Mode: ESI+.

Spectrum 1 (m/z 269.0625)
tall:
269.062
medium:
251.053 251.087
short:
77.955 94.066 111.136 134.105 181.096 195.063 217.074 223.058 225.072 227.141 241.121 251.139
Composition C10H14NaO7+; not identified further. A better scan would help confirm this. It comes off at 1.7 min.

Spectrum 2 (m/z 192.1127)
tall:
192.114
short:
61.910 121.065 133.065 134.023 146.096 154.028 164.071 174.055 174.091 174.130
Tentative composition C10H14N3O+. This ion alone may not settle the call. It comes off at 1.5 min.

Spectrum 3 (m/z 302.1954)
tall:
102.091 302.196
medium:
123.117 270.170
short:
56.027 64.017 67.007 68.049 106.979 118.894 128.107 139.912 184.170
Tentatively CC1(C)CC(OC(=O)CCC(=O)O)CC(C)(C)N1CCO (C15H27NO5, [M+H]+). It comes off at 2.0 min.
Structure candidates for C15H27NO5 [M+H]+, most likely first: CC1(C)CC(OC(=O)CCC(=O)O)CC(C)(C)N1CCO 0.63; CC1(C)CC(O)CC(C)(C)N1CCOC(=O)CCC(=O)O 0.05; CCON1C(C)(C)CC(OC(=O)CCC(=O)O)CC1(C)C 0.04; CC(O)N1C(C)(C)CC(OC(=O)CCC(=O)O)CC1(C)C 0.03; not listed 0.25
Peak formulas, by exact mass: m/z 302.196 C15H28NO5+ precursor; m/z 184.170 C11H22NO+; m/z 128.107 C7H14NO+; m/z 123.117 C9H15+; m/z 102.091 C5H12NO+

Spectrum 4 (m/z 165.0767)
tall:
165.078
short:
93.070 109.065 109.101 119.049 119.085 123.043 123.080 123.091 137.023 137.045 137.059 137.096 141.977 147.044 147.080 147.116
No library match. Formula: undetermined. Losses from the precursor: C2H4 to 137.045. Fragments with one fitting formula: 137.059 C8H9O2+, 137.045 C5H5N4O+, 123.080 C8H11O+, 123.043 C7H7O2+, 119.085 C9H11+, 109.065 C7H9O+, 93.070 C7H9+. It comes off at 1.3 min.

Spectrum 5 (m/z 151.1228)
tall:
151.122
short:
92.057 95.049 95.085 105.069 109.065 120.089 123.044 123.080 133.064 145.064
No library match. Formula: undetermined. Fragments with one fitting formula: 105.069 C8H9+, 95.085 C7H11+. It comes off at 1.8 min.

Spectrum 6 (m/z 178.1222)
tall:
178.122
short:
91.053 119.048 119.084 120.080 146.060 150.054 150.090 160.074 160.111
Composition C11H16NO+; not identified further. It comes off at 1.7 min.
Peak formulas, by exact mass: m/z 178.122 C11H16NO+ precursor; m/z 160.111 C11H14N+ loss of H2O; m/z 150.090 C9H12NO+ loss of C2H4; m/z 120.080 C8H10N+ loss of C3H6O; m/z 119.084 C9H11+ loss of C2H5NO; m/z 119.048 C8H7O+ loss of C3H9N; m/z 91.053 C7H7+ loss of C4H9NO

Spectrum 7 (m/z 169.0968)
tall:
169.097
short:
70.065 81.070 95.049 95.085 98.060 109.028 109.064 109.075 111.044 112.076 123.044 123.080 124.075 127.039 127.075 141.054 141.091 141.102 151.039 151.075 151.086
C8H13N2O2+; most likely C8H12N2O2 as [M+H]+. No structure assigned. It comes off at 1.2 min.
Structure candidates for C8H12N2O2 [M+H]+, most likely first: Cyclo(-Ala-Pro), CC1N=C(O)C2CCCN2C1=O 0.47; not listed 0.53
Peak formulas, by exact mass: m/z 169.097 C8H13N2O2+ precursor; m/z 151.086 C8H11N2O+ loss of H2O; m/z 141.102 C7H13N2O+ loss of CO; m/z 127.075 C7H11O2+ loss of CH2N2; m/z 124.075 C7H10NO+ loss of CH3NO; m/z 123.044 C7H7O2+ loss of CH6N2; m/z 112.076 C6H10NO+ loss of C2H3NO; m/z 111.044 C6H7O2+ loss of C2H6N2; m/z 109.075 C6H9N2+ loss of C2H4O2; m/z 109.064 C7H9O+ loss of CH4N2O; m/z 109.028 C6H5O2+ loss of C2H8N2; m/z 98.060 C5H8NO+ loss of C3H5NO; m/z 95.085 C7H11+ loss of CH2N2O2; m/z 95.049 C6H7O+ loss of C2H6N2O; m/z 81.070 C6H9+ loss of C2H4N2O2; m/z 70.065 C4H8N+ loss of C4H5NO2

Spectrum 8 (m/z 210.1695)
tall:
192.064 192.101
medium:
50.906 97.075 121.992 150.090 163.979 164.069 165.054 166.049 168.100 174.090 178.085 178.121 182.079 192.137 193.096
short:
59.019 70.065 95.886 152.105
Tentative composition C9H24NO4+. This ion alone may not settle the call. It comes off at 2.0 min.

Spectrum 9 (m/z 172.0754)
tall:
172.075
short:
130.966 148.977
Tentative composition C11H10NO+. This ion alone may not settle the call. It comes off at 1.7 min.

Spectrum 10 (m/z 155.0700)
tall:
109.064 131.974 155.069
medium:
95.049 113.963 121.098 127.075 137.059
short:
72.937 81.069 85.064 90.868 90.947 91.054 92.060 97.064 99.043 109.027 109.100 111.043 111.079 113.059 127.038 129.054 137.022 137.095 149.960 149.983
Composition C8H11O3+; not identified further. It comes off at 1.5 min.
Peak formulas, by exact mass: m/z 155.069 C8H11O3+ precursor; m/z 137.059 C8H9O2+ loss of H2O; m/z 129.054 C6H9O3+ loss of C2H2; m/z 127.075 C7H11O2+ loss of CO; m/z 127.038 C6H7O3+ loss of C2H4; m/z 113.059 C6H9O2+ loss of C2H2O; m/z 111.079 C7H11O+ loss of CO2; m/z 111.043 C6H7O2+ loss of C2H4O; m/z 109.064 C7H9O+ loss of CH2O2; m/z 109.027 C6H5O2+ loss of C2H6O; m/z 99.043 C5H7O2+ loss of C3H4O; m/z 97.064 C6H9O+ loss of C2H2O2; m/z 95.049 C6H7O+ loss of C2H4O2; m/z 91.054 C7H7+ loss of CH2O2 + H2O; m/z 85.064 C5H9O+ loss of C3H2O2; m/z 81.069 C6H9+ loss of C2H2O3

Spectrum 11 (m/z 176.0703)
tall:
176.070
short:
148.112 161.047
C10H10NO2+; most likely C10H9NO2 as [M+H]+. No structure assigned. It comes off at 1.8 min.
Structure candidates for C10H9NO2 [M+H]+, most likely first: 4-Hydroxy-1-methyl-2-quinolone, Cn1c(=O)cc(O)c2ccccc21 0.23; 4-Methoxy-1H-quinolin-2-one, COc1cc(O)nc2ccccc12 0.05; not listed 0.72
Peak formulas, by exact mass: m/z 176.070 C10H10NO2+ precursor; m/z 161.047 C9H7NO2+•

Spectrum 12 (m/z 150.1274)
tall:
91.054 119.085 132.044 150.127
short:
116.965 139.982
Composition C10H16N+; not identified further. It comes off at 1.2 min.
Peak formulas, by exact mass: m/z 150.127 C10H16N+ precursor; m/z 119.085 C9H11+ loss of CH5N; m/z 91.054 C7H7+ loss of C3H9N

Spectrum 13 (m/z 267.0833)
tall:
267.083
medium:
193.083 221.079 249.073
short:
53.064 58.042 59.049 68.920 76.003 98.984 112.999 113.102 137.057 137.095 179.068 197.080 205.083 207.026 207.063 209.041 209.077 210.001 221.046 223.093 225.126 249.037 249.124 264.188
Tentative composition C11H16NaO6+. It comes off at 2.1 min.
Peak formulas, by exact mass: m/z 267.083 C11H16NaO6+ precursor; m/z 249.073 C11H14NaO5+ loss of H2O; m/z 223.093 C10H16NaO4+ loss of CO2; m/z 209.077 C9H14NaO4+ loss of C2H2O2; m/z 209.041 C8H10NaO5+ loss of C3H6O; m/z 207.063 C9H12NaO4+ loss of C2H4O2; m/z 207.026 C8H8NaO5+ loss of C3H8O; m/z 205.083 C10H14NaO3+ loss of CH2O3; m/z 197.080 C10H13O4+ loss of CH3NaO2; m/z 193.083 C9H14NaO3+ loss of C2H2O3; m/z 179.068 C8H12NaO3+ loss of C3H4O3; m/z 137.095 C9H13O+; m/z 137.057 C6H10NaO2+; m/z 59.049 C3H7O+

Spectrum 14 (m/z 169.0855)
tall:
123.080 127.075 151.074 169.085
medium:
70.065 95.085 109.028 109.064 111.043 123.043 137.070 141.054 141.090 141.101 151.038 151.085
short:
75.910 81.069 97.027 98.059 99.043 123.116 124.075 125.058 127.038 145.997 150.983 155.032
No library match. Formula: undetermined. Losses from the precursor: H2O to 151.074, C2H4 to 141.054, C2H2O to 127.075, CH2O2 to 123.080. Fragments with one fitting formula: 141.054 C7H9O3+, 137.070 C7H9N2O+, 127.075 C7H11O2+, 127.038 C6H7O3+, 124.075 C7H10NO+, 123.080 C8H11O+, 123.043 C7H7O2+, 111.043 C6H7O2+, 109.064 C7H9O+, 109.028 C6H5O2+, 99.043 C5H7O2+, 98.059 C5H8NO+, 95.085 C7H11+, 81.069 C6H9+. It comes off at 1.0 min.

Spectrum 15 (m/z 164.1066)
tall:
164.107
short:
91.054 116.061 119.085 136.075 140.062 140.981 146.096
C10H14NO+; most likely C10H13NO as [M+H]+. No structure assigned. It comes off at 1.1 min.
Structure candidates for C10H13NO [M+H]+, most likely first: Methcathinone, CNC(C)C(=O)c1ccccc1 0.29; not listed 0.71
Peak formulas, by exact mass: m/z 164.107 C10H14NO+ precursor; m/z 146.096 C10H12N+ loss of H2O; m/z 136.075 C8H10NO+ loss of C2H4; m/z 119.085 C9H11+ loss of CH3NO; m/z 116.061 C9H8+•; m/z 91.054 C7H7+ loss of C3H7NO

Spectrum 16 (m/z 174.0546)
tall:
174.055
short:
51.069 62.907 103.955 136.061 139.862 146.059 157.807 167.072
Tentative composition C10H8NO2+. A better scan would help confirm this. It comes off at 1.2 min.

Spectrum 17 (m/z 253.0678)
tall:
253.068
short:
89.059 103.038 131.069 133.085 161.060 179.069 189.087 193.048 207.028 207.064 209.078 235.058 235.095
C10H14NaO6+; most likely C10H14O6 as [M+Na]+. No structure assigned. It comes off at 2.0 min.
Peak formulas, by exact mass: m/z 253.068 C10H14NaO6+ precursor; m/z 209.078 C9H14NaO4+ loss of CO2; m/z 193.048 C10H9O4+ loss of H5NaO2; m/z 179.069 C10H11O3+ loss of H3NaO3; m/z 161.060 C10H9O2+ loss of H5NaO4; m/z 133.085 C6H13O3+; m/z 131.069 C6H11O3+; m/z 103.038 C4H7O3+; m/z 89.059 C4H9O2+

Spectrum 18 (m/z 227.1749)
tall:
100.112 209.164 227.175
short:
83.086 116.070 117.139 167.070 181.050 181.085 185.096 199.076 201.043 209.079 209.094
Tentatively 1,8-diazacyclotetradecane-2,7-dione, O=C1CCCCC(=O)NCCCCCCN1 (C12H22N2O2, [M+H]+). It comes off at 1.4 min.
Structure candidates for C12H22N2O2 [M+H]+, most likely first: 1,8-diazacyclotetradecane-2,7-dione, O=C1CCCCC(=O)NCCCCCCN1 0.62; not listed 0.38
Peak formulas, by exact mass: m/z 227.175 C12H23N2O2+ precursor; m/z 209.164 C12H21N2O+ loss of H2O; m/z 116.070 C5H10NO2+; m/z 100.112 C6H14N+

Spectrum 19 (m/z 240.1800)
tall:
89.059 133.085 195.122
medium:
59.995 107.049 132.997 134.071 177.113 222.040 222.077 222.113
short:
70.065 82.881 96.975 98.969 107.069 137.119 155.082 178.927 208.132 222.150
C10H26NO5+; most likely C10H22O5 as [M+NH4]+. No structure assigned. Class: Organooxygen compounds. A better scan would help confirm this. It comes off at 1.5 min.
Structure candidates for C10H22O5 [M+NH4]+, most likely first: 3,6,9,12-Tetraoxatetradecan-1-ol, CCOCCOCCOCCOCCO 0.39; not listed 0.61
Peak formulas, by exact mass: m/z 195.122 C8H19O5+ loss of C2H7N; m/z 107.069 C4H11O3+; m/z 107.049 C7H7O+; m/z 89.059 C4H9O2+

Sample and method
Source given for the study: environmental samples
Mass spectrometer: LTQ Orbitrap Elite
Sample: material: sea spray aerosol on filter
Title: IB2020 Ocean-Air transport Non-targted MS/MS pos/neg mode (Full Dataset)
